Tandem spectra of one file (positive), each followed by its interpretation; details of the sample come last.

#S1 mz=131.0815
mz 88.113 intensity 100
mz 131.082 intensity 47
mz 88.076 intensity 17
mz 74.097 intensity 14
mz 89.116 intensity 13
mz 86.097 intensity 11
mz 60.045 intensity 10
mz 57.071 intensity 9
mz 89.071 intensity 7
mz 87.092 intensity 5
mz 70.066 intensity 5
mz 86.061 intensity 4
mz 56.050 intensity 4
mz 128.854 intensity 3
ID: Ion C5H11N2O2+, likely [M+H]+ of C5H10N2O2; structure open. The spectrum may be mixed. Retention time: 70 s. Collision energy 35.

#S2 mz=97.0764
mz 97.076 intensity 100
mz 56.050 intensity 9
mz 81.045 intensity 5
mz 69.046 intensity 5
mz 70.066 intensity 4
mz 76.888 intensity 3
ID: Tentative composition C5H9N2+. Estimated probability 0.89. Retention time: 73 s. Collision energy 35.
Peak assignments: 97.076 C5H9N2+ precursor; 81.045 C4H5N2+ loss of CH4; 70.066 C4H8N+ loss of HCN; 69.046 C3H5N2+ loss of C2H4; 56.050 C3H6N+ loss of C2H3N

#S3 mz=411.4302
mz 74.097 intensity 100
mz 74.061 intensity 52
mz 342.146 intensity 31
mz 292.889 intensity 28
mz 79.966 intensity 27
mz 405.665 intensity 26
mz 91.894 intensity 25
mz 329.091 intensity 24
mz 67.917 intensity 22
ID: By mass alone: 74.097 C4H12N+, 74.061 C3H8NO+. Formula: undetermined. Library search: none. Retention time: 69 s. Collision energy 35.

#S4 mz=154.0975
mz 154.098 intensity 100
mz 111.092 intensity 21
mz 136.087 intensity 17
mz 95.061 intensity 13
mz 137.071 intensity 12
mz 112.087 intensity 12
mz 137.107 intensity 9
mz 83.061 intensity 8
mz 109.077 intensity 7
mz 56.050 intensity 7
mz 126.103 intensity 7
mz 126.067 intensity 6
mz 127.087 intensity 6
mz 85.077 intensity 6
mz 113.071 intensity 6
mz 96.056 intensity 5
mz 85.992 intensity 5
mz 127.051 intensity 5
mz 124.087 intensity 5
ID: [M+H]+ of C7H11N3O, probably N-Acetylhistamine, CC(=O)NCCc1c[nH]cn1. Likely class: Carboxylic acids and derivatives. Estimated probability 0.85. Retention time: 74 s. Collision energy 35.
Structure candidates for C7H11N3O [M+H]+, most likely first: N-Acetylhistamine, CC(=O)NCCc1c[nH]cn1, p=85%; something else, p=15%
Peak assignments: 154.098 C7H12N3O+ precursor; 137.071 C7H9N2O+ loss of NH3; 136.087 C7H10N3+ loss of H2O; 127.087 C6H11N2O+ loss of HCN; 126.103 C6H12N3+ loss of CO; 126.067 C5H8N3O+ loss of C2H4; 124.087 C6H10N3+ loss of CH2O; 113.071 C5H9N2O+ loss of C2H3N; 112.087 C5H10N3+ loss of C2H2O; 111.092 C6H11N2+ loss of HNCO; 109.077 C6H9N2+ loss of CH3NO; 96.056 C4H6N3+ loss of C3H6O; 95.061 C5H7N2+ loss of C2H5NO; 85.077 C4H9N2+ loss of C3H3NO; 83.061 C4H7N2+ loss of C3H5NO; 56.050 C3H6N+ loss of C4H6N2O

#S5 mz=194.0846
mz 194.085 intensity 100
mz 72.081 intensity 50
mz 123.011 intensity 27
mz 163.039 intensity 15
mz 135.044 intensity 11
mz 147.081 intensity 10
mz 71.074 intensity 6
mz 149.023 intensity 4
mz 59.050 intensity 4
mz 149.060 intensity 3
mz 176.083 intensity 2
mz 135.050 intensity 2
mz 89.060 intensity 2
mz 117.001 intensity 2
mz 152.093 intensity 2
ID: Tentative composition C7H16NO3S+. Estimated probability 0.77. Retention time: 76 s. Collision energy 35.
Peak assignments: 194.085 C7H16NO3S+ precursor; 123.011 C3H7O3S+ loss of C4H9N; 89.060 C4H9O2+ loss of C3H7NOS; 72.081 C4H10N+ loss of C3H6O3S; 59.050 C3H7O+ loss of C4H9NO2S

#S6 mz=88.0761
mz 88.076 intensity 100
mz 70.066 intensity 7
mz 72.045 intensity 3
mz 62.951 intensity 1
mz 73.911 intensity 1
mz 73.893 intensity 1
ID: Losses from the precursor: H2O to 70.066. By mass alone: 72.045 C3H6NO+, 70.066 C4H8N+. Commonly read as 70.066 (proline immonium), though other structures fit. Formula: undetermined. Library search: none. Retention time: 74 s. Collision energy 35.

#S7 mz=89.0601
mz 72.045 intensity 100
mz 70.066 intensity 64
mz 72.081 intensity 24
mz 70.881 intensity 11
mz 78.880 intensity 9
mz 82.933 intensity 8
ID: Formula: undetermined. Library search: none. The spectrum may be mixed. Retention time: 73 s. Collision energy 35.

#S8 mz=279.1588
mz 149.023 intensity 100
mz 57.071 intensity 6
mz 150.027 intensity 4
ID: Ion C16H23O4+, likely [M+H]+ of C16H22O4; structure open. Likely class: Benzene and substituted derivatives. Estimated probability 1.00. Retention time: 71 s. Collision energy 35.
Structure candidates for C16H22O4 [M+H]+, most likely first: Dibutyl phthalate, CCCCOC(=O)c1ccccc1C(=O)OCCCC, p=30%; Diisobutyl phthalate, CC(C)COC(=O)c1ccccc1C(=O)OCC(C)C, p=8%; something else, p=62%
Peak assignments: 149.023 C8H5O3+ loss of C8H18O; 57.071 C4H9+

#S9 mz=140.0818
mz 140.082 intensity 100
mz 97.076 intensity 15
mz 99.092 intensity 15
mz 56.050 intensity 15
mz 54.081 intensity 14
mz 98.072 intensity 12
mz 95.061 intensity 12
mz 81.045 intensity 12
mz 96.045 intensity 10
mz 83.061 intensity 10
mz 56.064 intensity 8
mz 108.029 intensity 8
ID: Ion C6H10N3O+, likely [M+H]+ of C6H9N3O; structure open. Estimated probability 0.73. Retention time: 69 s. Collision energy 35.
Structure candidates, most likely first: Cn1c[n+](C)cc1C=NO as [M]+, p=13%; 1-methyl-2H-pyrazine-6-carboxamide, CN1CC=NC=C1C(N)=O as [M+H]+, p=3%; something else, p=84%
Peak assignments: 140.082 C6H10N3O+ precursor; 98.072 C4H8N3+ loss of C2H2O; 97.076 C5H9N2+ loss of HNCO; 96.045 C5H6NO+ loss of CH4N2; 95.061 C5H7N2+ loss of CH3NO; 83.061 C4H7N2+ loss of C2H3NO; 81.045 C4H5N2+ loss of C2H5NO; 56.050 C3H6N+ loss of C3H4N2O

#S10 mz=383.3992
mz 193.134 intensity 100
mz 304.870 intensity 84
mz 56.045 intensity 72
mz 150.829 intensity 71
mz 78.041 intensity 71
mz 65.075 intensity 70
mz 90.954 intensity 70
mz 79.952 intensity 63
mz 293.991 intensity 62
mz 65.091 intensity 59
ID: Tentative composition C24H51N2O+. A better scan would help confirm this. Much of the strong signal is not assigned to this ion. Retention time: 77 s. Collision energy 35.

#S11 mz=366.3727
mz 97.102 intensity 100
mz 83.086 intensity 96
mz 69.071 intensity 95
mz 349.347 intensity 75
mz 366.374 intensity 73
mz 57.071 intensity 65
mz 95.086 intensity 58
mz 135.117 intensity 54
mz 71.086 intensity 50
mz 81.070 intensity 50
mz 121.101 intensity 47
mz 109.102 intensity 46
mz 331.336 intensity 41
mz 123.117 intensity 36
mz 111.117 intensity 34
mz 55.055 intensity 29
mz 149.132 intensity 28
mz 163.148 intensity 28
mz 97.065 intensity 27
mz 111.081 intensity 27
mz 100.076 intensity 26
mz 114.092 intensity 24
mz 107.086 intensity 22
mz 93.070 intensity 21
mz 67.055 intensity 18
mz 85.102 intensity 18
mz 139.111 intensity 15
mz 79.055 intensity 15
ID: Ion C24H48NO+, likely [M+H]+ of C24H47NO; structure open. Likely class: Fatty Acyls. Estimated probability 0.94. Retention time: 73 s. Collision energy 35.
Peak assignments: 366.374 C24H48NO+ precursor; 349.347 C24H45O+ loss of NH3; 331.336 C24H43+ loss of H2O + NH3; 163.148 C12H19+; 149.132 C11H17+; 139.111 C9H15O+; 135.117 C10H15+; 123.117 C9H15+; 121.101 C9H13+; 114.092 C6H12NO+; 111.117 C8H15+; 111.081 C7H11O+; 109.102 C8H13+; 107.086 C8H11+; 100.076 C5H10NO+; 97.102 C7H13+; 97.065 C6H9O+; 95.086 C7H11+; 93.070 C7H9+; 85.102 C6H13+; 83.086 C6H11+; 81.070 C6H9+; 79.055 C6H7+; 71.086 C5H11+; 69.071 C5H9+; 67.055 C5H7+; 57.071 C4H9+; 55.055 C4H7+

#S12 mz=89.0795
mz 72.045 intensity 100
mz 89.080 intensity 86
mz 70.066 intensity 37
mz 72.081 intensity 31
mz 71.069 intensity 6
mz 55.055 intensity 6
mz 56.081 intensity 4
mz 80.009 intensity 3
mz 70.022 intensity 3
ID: Formula: undetermined. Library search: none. The spectrum may be mixed. Retention time: 69 s. Collision energy 35.

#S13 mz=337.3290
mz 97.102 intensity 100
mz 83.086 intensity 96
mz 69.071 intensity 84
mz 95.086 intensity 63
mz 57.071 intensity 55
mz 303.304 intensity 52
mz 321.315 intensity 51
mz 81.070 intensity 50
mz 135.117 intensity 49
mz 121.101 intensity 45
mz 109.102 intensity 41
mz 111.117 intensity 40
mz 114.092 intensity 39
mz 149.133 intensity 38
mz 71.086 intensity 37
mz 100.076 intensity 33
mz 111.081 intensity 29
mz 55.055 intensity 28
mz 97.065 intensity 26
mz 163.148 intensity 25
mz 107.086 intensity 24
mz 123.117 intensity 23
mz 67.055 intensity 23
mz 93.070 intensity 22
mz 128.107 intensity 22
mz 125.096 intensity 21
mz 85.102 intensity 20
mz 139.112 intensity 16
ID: Probably FA 22:2 amide, C22H41NO, as [M+H]+. The selected precursor is its M+1 isotope peak. Estimated probability 0.83. Retention time: 70 s. Collision energy 35.

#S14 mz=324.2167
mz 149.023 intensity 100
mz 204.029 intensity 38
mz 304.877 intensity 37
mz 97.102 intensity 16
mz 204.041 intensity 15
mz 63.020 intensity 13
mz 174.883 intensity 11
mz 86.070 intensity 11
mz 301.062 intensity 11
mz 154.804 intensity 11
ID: Tentative composition C18H30NO4+. Much of the strong signal is not assigned to this ion. Retention time: 70 s. Collision energy 35.

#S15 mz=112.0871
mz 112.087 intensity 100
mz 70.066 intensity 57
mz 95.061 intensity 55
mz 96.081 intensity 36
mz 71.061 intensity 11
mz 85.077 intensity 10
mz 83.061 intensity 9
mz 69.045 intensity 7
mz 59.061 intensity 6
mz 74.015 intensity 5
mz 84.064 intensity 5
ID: Losses from the precursor: NH3 to 95.061, HCN to 85.077. By mass alone: 95.061 C5H7N2+, 85.077 C4H9N2+, 83.061 C4H7N2+, 71.061 C3H7N2+, 70.066 C4H8N+, 69.045 C3H5N2+. Commonly read as 70.066 (proline immonium), though other structures fit. Formula: undetermined. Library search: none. Retention time: 74 s. Collision energy 35.

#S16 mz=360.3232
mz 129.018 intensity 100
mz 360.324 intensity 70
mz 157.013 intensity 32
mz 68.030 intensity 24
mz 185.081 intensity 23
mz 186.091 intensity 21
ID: Composition C22H43NNaO+; not identified further. This ion alone may not settle the call. Retention time: 77 s. Collision energy 35.

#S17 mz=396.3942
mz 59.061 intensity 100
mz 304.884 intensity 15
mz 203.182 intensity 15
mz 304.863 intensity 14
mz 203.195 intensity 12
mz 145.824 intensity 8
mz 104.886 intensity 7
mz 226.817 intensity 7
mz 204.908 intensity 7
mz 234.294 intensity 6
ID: Tentative composition C24H50N3O+. This ion alone may not settle the call. Estimated probability 0.85. Retention time: 72 s. Collision energy 35.
Peak assignments: 59.061 C2H7N2+

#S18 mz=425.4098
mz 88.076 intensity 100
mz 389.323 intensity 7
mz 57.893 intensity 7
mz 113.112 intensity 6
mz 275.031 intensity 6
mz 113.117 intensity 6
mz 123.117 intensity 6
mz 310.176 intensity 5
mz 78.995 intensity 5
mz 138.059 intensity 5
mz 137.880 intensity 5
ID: By mass alone: 123.117 C9H15+, 88.076 C4H10NO+. Formula candidates: C26H53N2O2+ 0.37. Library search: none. Retention time: 71 s. Collision energy 35.

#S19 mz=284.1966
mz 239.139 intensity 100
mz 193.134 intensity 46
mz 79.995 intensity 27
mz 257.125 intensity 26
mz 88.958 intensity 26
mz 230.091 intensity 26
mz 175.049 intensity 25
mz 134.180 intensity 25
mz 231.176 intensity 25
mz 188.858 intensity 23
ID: Losses from the precursor: C2H7N to 239.139, C3H9NO2 to 193.134. Formula: undetermined. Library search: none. Retention time: 76 s. Collision energy 35.

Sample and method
Source: Bacteroides fragilis
Acquired on: Thermo Q-Exactive HF
Run details: time: 24 h; method: HILIC-HRMS; material: microbial cells; treatment: 13C-labelled inulin tracer; strain: ATCC 25285; sample source: Bacteroides fragilis cells
Project: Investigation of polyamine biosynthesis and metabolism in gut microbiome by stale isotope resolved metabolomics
